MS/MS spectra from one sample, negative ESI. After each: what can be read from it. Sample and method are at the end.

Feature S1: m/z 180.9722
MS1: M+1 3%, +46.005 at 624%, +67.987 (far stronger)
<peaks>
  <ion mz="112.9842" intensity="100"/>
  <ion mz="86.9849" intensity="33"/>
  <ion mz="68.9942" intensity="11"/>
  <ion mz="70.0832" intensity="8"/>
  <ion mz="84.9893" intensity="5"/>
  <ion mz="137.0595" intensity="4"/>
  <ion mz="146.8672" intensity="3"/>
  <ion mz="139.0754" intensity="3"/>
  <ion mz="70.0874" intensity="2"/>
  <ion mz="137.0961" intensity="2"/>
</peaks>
Reads as inorganic or metal-containing ion. Retention time: 2055 s. Energy setting: 21.5.

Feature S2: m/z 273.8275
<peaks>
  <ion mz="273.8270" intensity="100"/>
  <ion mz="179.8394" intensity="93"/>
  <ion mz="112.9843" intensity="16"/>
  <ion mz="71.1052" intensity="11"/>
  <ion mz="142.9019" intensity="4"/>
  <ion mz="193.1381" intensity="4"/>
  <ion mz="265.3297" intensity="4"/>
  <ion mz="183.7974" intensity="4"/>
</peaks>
Reads as inorganic or metal-containing ion. A better scan would help confirm this. Retention time: 2055 s. Energy setting: 21.5.

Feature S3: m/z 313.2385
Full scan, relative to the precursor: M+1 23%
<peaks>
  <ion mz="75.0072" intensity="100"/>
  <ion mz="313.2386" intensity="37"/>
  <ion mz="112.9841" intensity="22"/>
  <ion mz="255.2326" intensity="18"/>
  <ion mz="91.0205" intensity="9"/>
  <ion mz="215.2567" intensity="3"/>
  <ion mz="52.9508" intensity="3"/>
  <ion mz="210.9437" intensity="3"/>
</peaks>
Likely formula C18H34O4 ([M-H]-, ion C18H33O4-). Much of the strong signal is not assigned to this ion. Retention time: 2055 s. Energy setting: 21.5.

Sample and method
Species: Solanum lycopersicum
Instrument: Thermo Q Exactive Plus Orbitrap
Material: roots
Extract: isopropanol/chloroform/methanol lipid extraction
Treatment: control (no waterlogging)
Method: C30 reversed phase, negative mode
Strain: Moneymaker
Run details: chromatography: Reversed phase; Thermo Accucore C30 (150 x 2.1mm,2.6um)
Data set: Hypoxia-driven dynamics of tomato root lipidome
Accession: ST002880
